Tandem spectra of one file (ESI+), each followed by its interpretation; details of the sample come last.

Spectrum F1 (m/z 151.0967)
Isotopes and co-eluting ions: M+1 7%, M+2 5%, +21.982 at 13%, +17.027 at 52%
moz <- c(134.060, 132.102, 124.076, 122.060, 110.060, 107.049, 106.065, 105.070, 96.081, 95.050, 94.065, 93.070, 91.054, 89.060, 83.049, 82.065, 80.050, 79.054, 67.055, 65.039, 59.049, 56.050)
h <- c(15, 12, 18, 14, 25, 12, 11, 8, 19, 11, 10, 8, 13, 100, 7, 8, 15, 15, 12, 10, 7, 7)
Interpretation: The ion is C6H15O4+. Elutes at 395 s. Energy setting: 53.

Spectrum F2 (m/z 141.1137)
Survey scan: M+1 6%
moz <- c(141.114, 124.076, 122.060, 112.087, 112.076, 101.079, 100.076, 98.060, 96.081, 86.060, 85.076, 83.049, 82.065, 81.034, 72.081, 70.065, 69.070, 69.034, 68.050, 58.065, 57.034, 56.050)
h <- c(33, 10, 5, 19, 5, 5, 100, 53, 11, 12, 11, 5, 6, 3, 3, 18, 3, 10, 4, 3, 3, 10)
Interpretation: The ion is C6H13N4+. Elutes at 419 s. Energy setting: 53.

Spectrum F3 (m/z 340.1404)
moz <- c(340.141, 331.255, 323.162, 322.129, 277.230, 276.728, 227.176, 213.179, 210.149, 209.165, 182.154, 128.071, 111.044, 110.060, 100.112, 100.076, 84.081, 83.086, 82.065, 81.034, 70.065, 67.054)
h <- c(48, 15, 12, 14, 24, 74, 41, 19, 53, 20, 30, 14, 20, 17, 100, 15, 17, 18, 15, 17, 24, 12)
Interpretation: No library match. Formula: undetermined. Fragments with one fitting formula: 128.071 C6H10NO2+, 111.044 C6H7O2+, 110.060 C6H8NO+, 100.112 C6H14N+, 100.076 C5H10NO+, 84.081 C5H10N+, 83.086 C6H11+, 82.065 C5H8N+, 81.034 C5H5O+, 70.065 C4H8N+, 67.054 C5H7+. Commonly read as 84.081 (lysine or pipecolate immonium), 70.065 (proline immonium), though other structures fit. The spectrum may be mixed. Elutes at 416 s. Energy setting: 53.

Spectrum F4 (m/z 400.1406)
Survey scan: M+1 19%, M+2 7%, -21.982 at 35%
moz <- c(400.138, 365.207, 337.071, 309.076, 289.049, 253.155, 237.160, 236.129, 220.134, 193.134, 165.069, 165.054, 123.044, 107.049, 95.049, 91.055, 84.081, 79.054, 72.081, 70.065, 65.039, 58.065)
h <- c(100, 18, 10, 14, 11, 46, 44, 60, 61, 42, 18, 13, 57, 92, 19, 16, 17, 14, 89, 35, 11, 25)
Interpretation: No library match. Formula: undetermined. Mass differences fit C3H9NO2 to 309.076. Fragments with one fitting formula: 123.044 C7H7O2+, 107.049 C7H7O+, 95.049 C6H7O+, 91.055 C7H7+, 84.081 C5H10N+, 79.054 C6H7+, 72.081 C4H10N+, 70.065 C4H8N+, 65.039 C5H5+, 58.065 C3H8N+. Commonly read as 91.055 (benzyl or tropylium), 84.081 (lysine or pipecolate immonium), 70.065 (proline immonium), though other structures fit. Elutes at 392 s. Energy setting: 53.

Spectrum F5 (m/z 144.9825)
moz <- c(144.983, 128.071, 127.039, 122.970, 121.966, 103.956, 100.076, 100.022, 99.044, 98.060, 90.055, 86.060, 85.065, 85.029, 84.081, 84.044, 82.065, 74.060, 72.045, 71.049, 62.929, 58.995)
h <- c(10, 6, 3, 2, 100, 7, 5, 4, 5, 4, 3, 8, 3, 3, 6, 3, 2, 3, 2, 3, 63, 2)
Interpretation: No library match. Formula: undetermined. Elutes at 418 s. Energy setting: 53.

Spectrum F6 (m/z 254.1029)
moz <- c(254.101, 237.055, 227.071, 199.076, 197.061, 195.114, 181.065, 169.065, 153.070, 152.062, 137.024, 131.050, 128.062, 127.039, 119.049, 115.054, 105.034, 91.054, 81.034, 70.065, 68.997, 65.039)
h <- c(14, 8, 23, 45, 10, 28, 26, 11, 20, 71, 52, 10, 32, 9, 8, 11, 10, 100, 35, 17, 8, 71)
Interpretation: Best ion formula, uncertain: C12H16NO5+. The call may need more than this one scan. The spectrum may be mixed. Elutes at 407 s. Energy setting: 53.
Assigned peaks: 65.039 = C5H5+ | 68.997 = C3HO2+ | 70.065 = C4H8N+ | 81.034 = C5H5O+ | 91.054 = C7H7+ | 105.034 = C7H5O+ | 115.054 = C9H7+ | 119.049 = C8H7O+ | 127.039 = C6H7O3+ | 128.062 = C10H8+• | 131.050 = C9H7O+ | 137.024 = C7H5O3+ | 254.101 = precursor

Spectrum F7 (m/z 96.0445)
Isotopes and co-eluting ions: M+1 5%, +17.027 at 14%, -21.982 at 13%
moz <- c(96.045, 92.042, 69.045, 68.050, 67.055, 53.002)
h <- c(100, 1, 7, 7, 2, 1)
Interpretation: Best ion formula, uncertain: C5H6NO+. Possibly formed in the source. Elutes at 388 s. Energy setting: 53.

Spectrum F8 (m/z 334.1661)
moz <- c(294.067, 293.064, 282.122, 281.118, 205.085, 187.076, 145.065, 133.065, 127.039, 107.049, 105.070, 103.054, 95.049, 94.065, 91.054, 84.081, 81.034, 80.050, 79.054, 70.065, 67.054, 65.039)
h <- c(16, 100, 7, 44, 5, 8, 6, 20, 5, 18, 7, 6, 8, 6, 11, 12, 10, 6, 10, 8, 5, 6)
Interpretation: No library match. Formula: undetermined. Fragments with one fitting formula: 107.049 C7H7O+, 105.070 C8H9+, 103.054 C8H7+, 95.049 C6H7O+, 94.065 C6H8N+, 91.054 C7H7+, 84.081 C5H10N+, 81.034 C5H5O+, 80.050 C5H6N+, 79.054 C6H7+, 70.065 C4H8N+, 65.039 C5H5+. The spectrum may be mixed. Elutes at 408 s. Energy setting: 53.

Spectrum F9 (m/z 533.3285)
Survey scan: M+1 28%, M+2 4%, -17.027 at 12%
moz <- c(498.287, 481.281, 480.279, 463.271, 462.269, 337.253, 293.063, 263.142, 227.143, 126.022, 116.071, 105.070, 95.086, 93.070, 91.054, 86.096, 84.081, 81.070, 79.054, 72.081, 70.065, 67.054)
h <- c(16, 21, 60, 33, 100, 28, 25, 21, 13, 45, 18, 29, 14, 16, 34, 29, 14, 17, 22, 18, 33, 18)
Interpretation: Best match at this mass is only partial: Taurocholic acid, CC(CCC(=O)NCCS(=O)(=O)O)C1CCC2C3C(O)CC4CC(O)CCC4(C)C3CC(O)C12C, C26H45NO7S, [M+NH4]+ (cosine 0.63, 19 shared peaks). Formula: undetermined. Fragments with one fitting formula: 116.071 C5H10NO2+, 105.070 C8H9+, 95.086 C7H11+, 93.070 C7H9+, 91.054 C7H7+, 86.096 C5H12N+, 84.081 C5H10N+, 81.070 C6H9+, 79.054 C6H7+, 72.081 C4H10N+, 70.065 C4H8N+, 67.054 C5H7+. Commonly read as 91.054 (benzyl or tropylium), 86.096 (leucine or isoleucine immonium), 70.065 (proline immonium), though other structures fit. Elutes at 390 s. Energy setting: 53.

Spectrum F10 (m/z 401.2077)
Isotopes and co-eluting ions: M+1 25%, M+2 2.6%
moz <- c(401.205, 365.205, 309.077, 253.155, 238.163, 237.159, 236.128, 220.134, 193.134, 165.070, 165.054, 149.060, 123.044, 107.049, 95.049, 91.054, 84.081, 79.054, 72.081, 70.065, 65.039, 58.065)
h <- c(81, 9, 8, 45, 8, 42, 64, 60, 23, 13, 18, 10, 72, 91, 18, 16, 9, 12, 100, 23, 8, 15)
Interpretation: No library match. Ranked ion formulas (unconfirmed): C22H29N2O5+ 0.57. If right, neutral C22H28N2O5, [M+H]+. Under C22H29N2O5+: fragment formulas: 253.155 C13H21N2O3+, 236.128 C13H18NO3+, 220.134 C13H18NO2+, 193.134 C11H17N2O+, 165.070 C13H9+, 165.054 C9H9O3+, 149.060 C9H9O2+, 123.044 C7H7O2+, 107.049 C7H7O+, 95.049 C6H7O+, 91.054 C7H7+, 84.081 C5H10N+, 79.054 C6H7+, 72.081 C4H10N+, 70.065 C4H8N+, 65.039 C5H5+, 58.065 C3H8N+. Elutes at 389 s. Energy setting: 53.

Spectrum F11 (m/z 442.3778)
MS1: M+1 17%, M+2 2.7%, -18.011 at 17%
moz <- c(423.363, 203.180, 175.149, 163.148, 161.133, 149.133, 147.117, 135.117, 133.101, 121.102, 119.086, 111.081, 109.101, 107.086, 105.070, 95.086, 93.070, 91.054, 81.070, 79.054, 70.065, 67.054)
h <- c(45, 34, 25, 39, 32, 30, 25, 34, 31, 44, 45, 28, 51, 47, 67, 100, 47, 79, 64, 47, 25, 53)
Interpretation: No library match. Formula: undetermined. Fragments with one fitting formula: 163.148 C12H19+, 161.133 C12H17+, 149.133 C11H17+, 147.117 C11H15+, 135.117 C10H15+, 133.101 C10H13+, 121.102 C9H13+, 119.086 C9H11+, 111.081 C7H11O+, 109.101 C8H13+, 107.086 C8H11+, 105.070 C8H9+, 95.086 C7H11+, 93.070 C7H9+, 91.054 C7H7+, 81.070 C6H9+, 79.054 C6H7+, 70.065 C4H8N+, 67.054 C5H7+. Commonly read as 91.054 (benzyl or tropylium), 70.065 (proline immonium), though other structures fit. Elutes at 409 s. Energy setting: 53.

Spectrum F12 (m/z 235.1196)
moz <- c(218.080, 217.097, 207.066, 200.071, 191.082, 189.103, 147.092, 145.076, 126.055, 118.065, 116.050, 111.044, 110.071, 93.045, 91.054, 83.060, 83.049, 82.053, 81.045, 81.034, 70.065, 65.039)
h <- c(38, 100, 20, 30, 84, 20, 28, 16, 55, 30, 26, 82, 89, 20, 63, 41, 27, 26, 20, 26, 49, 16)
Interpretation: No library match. Formula: undetermined. Fragments with one fitting formula: 147.092 C9H11N2+, 145.076 C9H9N2+, 126.055 C6H8NO2+, 118.065 C8H8N+, 116.050 C8H6N+, 110.071 C5H8N3+, 93.045 C5H5N2+, 91.054 C7H7+, 83.060 C4H7N2+, 83.049 C5H7O+, 81.045 C4H5N2+, 70.065 C4H8N+, 65.039 C5H5+. Commonly read as 110.071 (histidine immonium), 91.054 (benzyl or tropylium), 70.065 (proline immonium), though other structures fit. The spectrum may be mixed. Elutes at 411 s. Energy setting: 53.

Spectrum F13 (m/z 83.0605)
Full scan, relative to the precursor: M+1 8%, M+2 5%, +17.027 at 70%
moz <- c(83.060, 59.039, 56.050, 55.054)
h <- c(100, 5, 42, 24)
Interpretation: Ion C4H7N2+, likely [M+H]+ of C4H6N2; structure open. Elutes at 422 s. Energy setting: 53.
Possible structures for C4H6N2 [M+H]+ (probability): Fomepizole, Cc1cn[nH]c1, p=0.34 | 4-methylimidazole, Cc1cnc[nH]1, p=0.06 | 1-Methylimidazole, Cn1ccnc1, p=0.04 | none of these, p=0.56
Assigned peaks: 56.050 = C3H6N+ | 83.060 = precursor

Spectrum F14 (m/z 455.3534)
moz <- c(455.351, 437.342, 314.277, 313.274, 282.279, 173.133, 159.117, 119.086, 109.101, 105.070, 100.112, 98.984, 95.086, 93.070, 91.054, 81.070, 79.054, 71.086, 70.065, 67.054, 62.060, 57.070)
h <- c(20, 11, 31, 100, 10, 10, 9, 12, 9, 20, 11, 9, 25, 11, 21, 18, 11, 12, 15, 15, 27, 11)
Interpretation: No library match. Formula: undetermined. Fragments with one fitting formula: 173.133 C13H17+, 159.117 C12H15+, 119.086 C9H11+, 109.101 C8H13+, 105.070 C8H9+, 100.112 C6H14N+, 95.086 C7H11+, 93.070 C7H9+, 91.054 C7H7+, 81.070 C6H9+, 79.054 C6H7+, 71.086 C5H11+, 70.065 C4H8N+, 67.054 C5H7+, 62.060 C2H8NO+, 57.070 C4H9+. Commonly read as 91.054 (benzyl or tropylium), 70.065 (proline immonium), though other structures fit. The spectrum may be mixed. Elutes at 413 s. Energy setting: 53.

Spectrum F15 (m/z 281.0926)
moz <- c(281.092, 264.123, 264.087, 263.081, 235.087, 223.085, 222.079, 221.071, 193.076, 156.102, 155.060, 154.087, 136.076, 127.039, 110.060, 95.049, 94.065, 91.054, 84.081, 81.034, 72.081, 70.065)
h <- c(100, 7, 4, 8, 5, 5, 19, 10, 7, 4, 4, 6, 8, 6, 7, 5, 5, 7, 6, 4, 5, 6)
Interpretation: Ion C16H13N2O3+, likely [M+H]+ of C16H12N2O3; structure open. The spectrum may be mixed. Elutes at 392 s. Energy setting: 53.
Assigned peaks: 81.034 = C5H5O+ | 91.054 = C7H7+ | 94.065 = C6H8N+ | 95.049 = C6H7O+ | 110.060 = C6H8NO+ | 127.039 = C6H7O3+ | 155.060 = C10H7N2+ | 193.076 = C13H9N2+ | 221.071 = C14H9N2O+ | 222.079 = C14H10N2O+• | 235.087 = C15H11N2O+ | 263.081 = C16H11N2O2+ | 281.092 = precursor

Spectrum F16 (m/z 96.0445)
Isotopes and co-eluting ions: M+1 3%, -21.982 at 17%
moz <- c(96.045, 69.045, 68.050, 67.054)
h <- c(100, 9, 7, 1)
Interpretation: The ion is C5H6NO+. Possibly formed in the source. Elutes at 411 s. Energy setting: 53.

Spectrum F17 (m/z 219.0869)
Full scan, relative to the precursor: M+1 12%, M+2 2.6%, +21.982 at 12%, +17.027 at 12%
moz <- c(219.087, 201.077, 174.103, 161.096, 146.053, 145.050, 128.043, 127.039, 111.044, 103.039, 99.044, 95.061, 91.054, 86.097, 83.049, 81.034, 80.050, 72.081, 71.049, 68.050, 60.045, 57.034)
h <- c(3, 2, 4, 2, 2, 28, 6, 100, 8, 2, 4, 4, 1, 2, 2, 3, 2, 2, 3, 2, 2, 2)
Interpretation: Ion C9H15O6+, likely [M+H]+ of C9H14O6; structure open. Elutes at 400 s. Energy setting: 53.
Assigned peaks: 111.044 = C6H7O2+ | 127.039 = C6H7O3+ | 145.050 = C6H9O4+ | 219.087 = precursor

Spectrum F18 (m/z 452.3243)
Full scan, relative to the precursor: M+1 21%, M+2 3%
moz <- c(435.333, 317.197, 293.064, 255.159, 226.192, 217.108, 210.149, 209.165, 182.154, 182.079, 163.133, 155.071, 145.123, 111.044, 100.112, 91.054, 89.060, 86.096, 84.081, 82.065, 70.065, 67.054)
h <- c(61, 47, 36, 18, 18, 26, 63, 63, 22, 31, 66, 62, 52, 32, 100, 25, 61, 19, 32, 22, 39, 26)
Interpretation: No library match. Formula: undetermined. Fragments with one fitting formula: 163.133 C8H19O3+, 155.071 C8H11O3+, 145.123 C8H17O2+, 111.044 C6H7O2+, 100.112 C6H14N+, 91.054 C7H7+, 89.060 C4H9O2+, 86.096 C5H12N+, 84.081 C5H10N+, 82.065 C5H8N+, 70.065 C4H8N+, 67.054 C5H7+. Commonly read as 91.054 (benzyl or tropylium), 89.060 (polyethylene glycol unit), 86.096 (leucine or isoleucine immonium), though other structures fit. Elutes at 390 s. Energy setting: 53.

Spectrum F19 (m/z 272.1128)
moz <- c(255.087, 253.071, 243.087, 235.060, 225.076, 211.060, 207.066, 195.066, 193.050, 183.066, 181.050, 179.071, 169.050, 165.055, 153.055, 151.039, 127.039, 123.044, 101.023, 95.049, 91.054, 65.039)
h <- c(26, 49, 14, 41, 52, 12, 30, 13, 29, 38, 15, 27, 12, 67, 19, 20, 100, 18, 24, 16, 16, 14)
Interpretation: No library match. Ranked ion formulas (unconfirmed): C12H18NO6+ 0.81. Under C12H18NO6+: fragments: 255.087 C12H15O6+, 243.087 C11H15O6+, 225.076 C11H13O5+, 211.060 C10H11O5+, 207.066 C11H11O4+, 195.066 C10H11O4+, 193.050 C10H9O4+, 183.066 C9H11O4+, 181.050 C9H9O4+, 179.071 C10H11O3+, 169.050 C8H9O4+, 165.055 C9H9O3+, 153.055 C8H9O3+, 151.039 C8H7O3+, 127.039 C6H7O3+, 123.044 C7H7O2+, 101.023 C4H5O3+, 95.049 C6H7O+, 91.054 C7H7+, 65.039 C5H5+. The spectrum may be mixed. Elutes at 423 s. Energy setting: 53.

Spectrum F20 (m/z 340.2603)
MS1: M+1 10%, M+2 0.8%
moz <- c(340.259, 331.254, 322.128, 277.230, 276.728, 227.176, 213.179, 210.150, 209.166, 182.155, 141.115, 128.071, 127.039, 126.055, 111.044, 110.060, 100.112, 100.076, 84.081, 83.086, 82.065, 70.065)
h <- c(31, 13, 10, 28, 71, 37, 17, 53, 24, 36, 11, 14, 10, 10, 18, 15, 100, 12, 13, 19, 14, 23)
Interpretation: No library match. Formula: undetermined. Fragments with one fitting formula: 128.071 C6H10NO2+, 127.039 C6H7O3+, 126.055 C6H8NO2+, 111.044 C6H7O2+, 110.060 C6H8NO+, 100.112 C6H14N+, 100.076 C5H10NO+, 84.081 C5H10N+, 83.086 C6H11+, 82.065 C5H8N+, 70.065 C4H8N+. Commonly read as 70.065 (proline immonium), though other structures fit. Elutes at 420 s. Energy setting: 53.

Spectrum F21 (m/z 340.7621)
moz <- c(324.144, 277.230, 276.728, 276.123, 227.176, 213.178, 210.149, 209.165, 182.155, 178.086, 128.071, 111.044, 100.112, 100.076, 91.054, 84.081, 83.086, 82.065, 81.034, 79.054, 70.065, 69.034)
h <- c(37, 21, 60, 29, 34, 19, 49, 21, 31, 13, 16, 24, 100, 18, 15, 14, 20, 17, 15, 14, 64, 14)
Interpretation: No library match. Formula: undetermined. Fragments with one fitting formula: 128.071 C6H10NO2+, 111.044 C6H7O2+, 100.112 C6H14N+, 100.076 C5H10NO+, 91.054 C7H7+, 84.081 C5H10N+, 83.086 C6H11+, 82.065 C5H8N+, 81.034 C5H5O+, 79.054 C6H7+, 70.065 C4H8N+, 69.034 C4H5O+. Commonly read as 70.065 (proline immonium), though other structures fit. The spectrum may be mixed. Elutes at 416 s. Energy setting: 53.

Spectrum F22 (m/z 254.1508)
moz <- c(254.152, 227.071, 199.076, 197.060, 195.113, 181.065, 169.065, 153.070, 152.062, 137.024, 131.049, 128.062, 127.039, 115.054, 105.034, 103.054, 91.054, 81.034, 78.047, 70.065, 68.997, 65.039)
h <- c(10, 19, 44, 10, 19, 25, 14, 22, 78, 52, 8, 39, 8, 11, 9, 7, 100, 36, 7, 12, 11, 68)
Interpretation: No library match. Formula: undetermined. Fragments with one fitting formula: 127.039 C6H7O3+, 115.054 C9H7+, 103.054 C8H7+, 91.054 C7H7+, 81.034 C5H5O+, 70.065 C4H8N+, 65.039 C5H5+. Commonly read as 91.054 (benzyl or tropylium), though other structures fit. The spectrum may be mixed. Elutes at 400 s. Energy setting: 53.

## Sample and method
Species named by the depositors: Mus musculus
Acquired on: Thermo Q Exactive Orbitrap
This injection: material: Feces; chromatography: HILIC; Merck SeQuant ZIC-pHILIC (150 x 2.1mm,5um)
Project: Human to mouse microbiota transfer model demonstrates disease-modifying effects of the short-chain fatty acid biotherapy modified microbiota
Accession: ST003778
